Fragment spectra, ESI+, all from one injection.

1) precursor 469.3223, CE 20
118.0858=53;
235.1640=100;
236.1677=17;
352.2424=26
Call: Best ion formula, uncertain: C20H45N4O8+. Elutes at 491 s.
Annotated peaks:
118.0858 C5H12NO2+
235.1640 C10H23N2O4+
352.2424 C15H34N3O6+

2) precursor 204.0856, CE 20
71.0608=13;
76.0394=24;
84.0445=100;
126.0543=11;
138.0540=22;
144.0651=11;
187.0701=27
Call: Ion formula C8H14NO5+; adduct and structure open. This scan alone may not settle the call. Elutes at 494 s.
Structure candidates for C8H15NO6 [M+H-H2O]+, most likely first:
N-acetylglucosamine, CC(=O)NC1C(O)OC(CO)C(O)C1O 0.29
N-Acetyl-D-Mannosamine, CC(=O)NC(C=O)C(O)C(O)C(O)CO 0.15
CC(=O)NC1C(O)C(O)OC(CO)C1O 0.05
not listed 0.51
Annotated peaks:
76.0394 C2H6NO2+
84.0445 C4H6NO+
126.0543 C6H8NO2+ (loss of C2H6O3)
138.0540 C7H8NO2+ (loss of CH6O3)
144.0651 C6H10NO3+ (loss of C2H4O2)

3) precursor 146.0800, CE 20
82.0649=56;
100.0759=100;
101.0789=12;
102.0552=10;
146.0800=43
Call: Likely formula C6H11NO3 ([M+H]+, ion C6H12NO3+). Likely class: Carboxylic acids and derivatives. This scan alone may not settle the call. Elutes at 519 s.
Structure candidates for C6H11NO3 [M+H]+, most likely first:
CN1CC(O)CC1C(=O)O 0.27
O=C(O)C1CCC(O)CN1 0.08
not listed 0.65
Annotated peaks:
82.0649 C5H8N+ (loss of CH2O2 + H2O)
100.0759 C5H10NO+ (loss of CH2O2)
102.0552 C4H8NO2+ (loss of C2H4O)
146.0800 C6H12NO3+ (precursor)

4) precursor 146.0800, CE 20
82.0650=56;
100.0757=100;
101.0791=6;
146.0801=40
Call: Likely formula C6H11NO3 ([M+H]+, ion C6H12NO3+). Likely class: Carboxylic acids and derivatives. This scan alone may not settle the call. Elutes at 522 s.
Structure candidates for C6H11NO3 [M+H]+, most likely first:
CN1CC(O)CC1C(=O)O 0.24
O=C(O)C1CCC(O)CN1 0.07
not listed 0.69
Annotated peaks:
82.0650 C5H8N+ (loss of CH2O2 + H2O)
100.0757 C5H10NO+ (loss of CH2O2)
146.0801 C6H12NO3+ (precursor)

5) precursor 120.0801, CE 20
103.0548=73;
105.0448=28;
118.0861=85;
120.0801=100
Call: Ion formula C8H10N+; adduct and structure open. This scan alone may not settle the call. Elutes at 525 s.

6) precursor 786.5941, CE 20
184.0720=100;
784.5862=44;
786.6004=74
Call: Best ion formula, uncertain: C44H85NO8P+. Likely class: Glycerophospholipids. This scan alone may not settle the call. Elutes at 529 s.
Annotated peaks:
184.0720 C5H15NO4P+
786.6004 C44H85NO8P+ (precursor)

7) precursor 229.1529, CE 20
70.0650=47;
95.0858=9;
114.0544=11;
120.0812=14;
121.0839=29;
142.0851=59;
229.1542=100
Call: [M]+ of C11H21N2O3; best candidate, uncertain: Tmap, CC(C(=O)N1CCCC1C(=O)[O-])[N+](C)(C)C. Likely class: Carboxylic acids and derivatives. This scan alone may not settle the call. Elutes at 532 s.
Structure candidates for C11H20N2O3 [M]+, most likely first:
Tmap, CC(C(=O)N1CCCC1C(=O)[O-])[N+](C)(C)C 0.64
not listed 0.36
Annotated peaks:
70.0650 C4H8N+
95.0858 C7H11+
114.0544 C5H8NO2+
120.0812 C8H10N+
121.0839 C5H13O3+
142.0851 C7H12NO2+ (loss of C4H9NO)
229.1542 C11H21N2O3+ (precursor)

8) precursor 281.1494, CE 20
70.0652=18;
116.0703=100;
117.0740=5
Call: Best ion formula, uncertain: C14H21N2O4+. The call may need more than this one scan. Elutes at 541 s.
Structure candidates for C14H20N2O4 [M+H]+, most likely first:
COC(=O)C(Cc1ccccc1)NC(=O)C(N)C(C)O (in silico) 0.15
not listed 0.85
Annotated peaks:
70.0652 C4H8N+
116.0703 C5H10NO2+

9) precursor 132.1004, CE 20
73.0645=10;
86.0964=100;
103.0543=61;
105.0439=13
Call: [M+H]+ of C6H13NO2; a weak lead is Leucine, CC(C)CC(N)C(=O)O or something close to it. Likely class: Carboxylic acids and derivatives. This scan alone may not settle the call. Elutes at 543 s.
Structure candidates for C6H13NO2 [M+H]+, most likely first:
Leucine, CC(C)CC(N)C(=O)O 0.54
not listed 0.46
Annotated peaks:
73.0645 C4H9O+ (loss of C2H5NO)
86.0964 C5H12N+ (loss of CH2O2)

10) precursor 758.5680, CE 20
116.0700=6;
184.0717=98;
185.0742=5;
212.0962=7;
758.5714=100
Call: Best ion formula, uncertain: C42H81NO8P+. Elutes at 543 s.
Annotated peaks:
116.0700 C5H10NO2+
184.0717 C5H15NO4P+
758.5714 C42H81NO8P+ (precursor)

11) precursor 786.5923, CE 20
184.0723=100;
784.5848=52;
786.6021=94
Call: Best ion formula, uncertain: C44H85NO8P+. This scan alone may not settle the call. Elutes at 544 s.
Annotated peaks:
184.0723 C5H15NO4P+
786.6021 C44H85NO8P+ (precursor)

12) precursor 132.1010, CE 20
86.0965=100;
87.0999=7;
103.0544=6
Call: [M+H]+ of C6H13NO2; a weak lead is Leucine, CC(C)CC(N)C(=O)O or something close to it. Likely class: Carboxylic acids and derivatives. Elutes at 545 s.
Structure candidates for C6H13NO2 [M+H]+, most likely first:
Leucine, CC(C)CC(N)C(=O)O 0.58
not listed 0.42
Annotated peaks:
86.0965 C5H12N+ (loss of CH2O2)

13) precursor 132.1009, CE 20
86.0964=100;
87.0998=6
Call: [M+H]+ of C6H13NO2; a weak lead is Leucine, CC(C)CC(N)C(=O)O or something close to it. Likely class: Carboxylic acids and derivatives. Elutes at 548 s.
Structure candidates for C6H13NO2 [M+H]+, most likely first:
Leucine, CC(C)CC(N)C(=O)O 0.60
Isoleucine, CCC(C)C(N)C(=O)O 0.09
not listed 0.31
Annotated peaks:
86.0964 C5H12N+ (loss of CH2O2)

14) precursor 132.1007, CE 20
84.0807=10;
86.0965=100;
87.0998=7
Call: [M+H]+ of C6H13NO2; a weak lead is Leucine, CC(C)CC(N)C(=O)O or something close to it. Likely class: Carboxylic acids and derivatives. Elutes at 551 s.
Structure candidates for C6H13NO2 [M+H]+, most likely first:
Leucine, CC(C)CC(N)C(=O)O 0.60
Isoleucine, CCC(C)C(N)C(=O)O 0.09
not listed 0.31
Annotated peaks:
84.0807 C5H10N+ (loss of CH4O2)
86.0965 C5H12N+ (loss of CH2O2)

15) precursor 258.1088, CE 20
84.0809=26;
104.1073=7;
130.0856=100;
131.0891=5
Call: Ion formula C8H21NO6P+; adduct and structure open. Likely class: Glycerophospholipids. This scan alone may not settle the call. Elutes at 562 s.
Annotated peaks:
84.0809 C5H10N+
104.1073 C5H14NO+
130.0856 C6H12NO2+

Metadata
Sample origin: Homo sapiens
Mass spectrometer: Bruker Impact II QqTOF
Clinical group: compensated NAFLD-related cirrhosis
Material: serum
Method: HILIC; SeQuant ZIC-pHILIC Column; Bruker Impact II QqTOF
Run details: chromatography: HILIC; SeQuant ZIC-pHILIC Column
Data set: Cirrhosis-related metabolomics study
